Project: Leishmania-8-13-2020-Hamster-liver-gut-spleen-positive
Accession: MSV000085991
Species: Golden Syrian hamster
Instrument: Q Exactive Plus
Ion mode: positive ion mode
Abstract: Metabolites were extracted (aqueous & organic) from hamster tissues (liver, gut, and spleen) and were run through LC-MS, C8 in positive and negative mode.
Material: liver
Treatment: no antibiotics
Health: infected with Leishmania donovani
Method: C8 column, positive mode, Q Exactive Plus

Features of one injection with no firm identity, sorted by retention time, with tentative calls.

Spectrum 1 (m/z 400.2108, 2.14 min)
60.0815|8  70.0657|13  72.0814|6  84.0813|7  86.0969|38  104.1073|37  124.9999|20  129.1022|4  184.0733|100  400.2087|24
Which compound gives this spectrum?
Tentatively the lipid LPC 8:0;O (C16H34NO8P, [M+H]+). (p = 0.84).
Peak formulas, by exact mass: m/z 60.0815 C3H10N+; m/z 70.0657 C4H8N+; m/z 72.0814 C4H10N+; m/z 84.0813 C5H10N+; m/z 86.0969 C5H12N+; m/z 104.1073 C5H14NO+; m/z 124.9999 C2H6O4P+; m/z 184.0733 C5H15NO4P+; m/z 400.2087 C16H35NO8P+ (precursor)

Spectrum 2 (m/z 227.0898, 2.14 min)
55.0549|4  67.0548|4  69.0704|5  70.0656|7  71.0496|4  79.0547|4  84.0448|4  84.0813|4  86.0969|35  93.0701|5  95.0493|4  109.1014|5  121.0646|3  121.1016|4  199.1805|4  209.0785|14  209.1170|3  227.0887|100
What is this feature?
Losses from the precursor: C5H8O4 to 95.0493. By mass alone: 109.1014 C8H13+, 93.0701 C7H9+, 84.0813 C5H10N+, 84.0448 C4H6NO+, 71.0496 C4H7O+, 70.0656 C4H8N+, 69.0704 C5H9+, 67.0548 C5H7+, 55.0549 C4H7+. Commonly read as 70.0656 (proline immonium), though other structures fit.

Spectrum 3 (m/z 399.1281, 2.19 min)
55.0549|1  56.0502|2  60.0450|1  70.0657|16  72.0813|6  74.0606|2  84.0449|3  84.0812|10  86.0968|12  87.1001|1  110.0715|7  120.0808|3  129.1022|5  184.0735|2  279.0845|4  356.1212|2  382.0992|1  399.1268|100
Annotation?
[M+Na]+ of C17H20N4O6, probably Riboflavin, Cc1cc2nc3c(=O)[nH]c(=O)nc-3n(CC(O)C(O)C(O)CO)c2cc1C. This scan alone may not settle the call. (p = 0.73).
Candidates for C17H20N4O6 [M+Na]+, with the chance of each: Riboflavin, Cc1cc2nc3c(=O)[nH]c(=O)nc-3n(CC(O)C(O)C(O)CO)c2cc1C: 0.73; none of these: 0.27
Peak formulas, by exact mass: m/z 55.0549 C4H7+; m/z 56.0502 C3H6N+; m/z 60.0450 C2H6NO+; m/z 70.0657 C4H8N+; m/z 72.0813 C4H10N+; m/z 74.0606 C3H8NO+; m/z 84.0449 C4H6NO+; m/z 84.0812 C5H10N+; m/z 86.0968 C5H12N+; m/z 110.0715 C5H8N3+; m/z 120.0808 C8H10N+; m/z 129.1022 C6H13N2O+; m/z 184.0735 C10H11NNaO+; m/z 356.1212 C16H19N3NaO5+ (loss of HNCO); m/z 399.1268 C17H20N4NaO6+ (precursor)
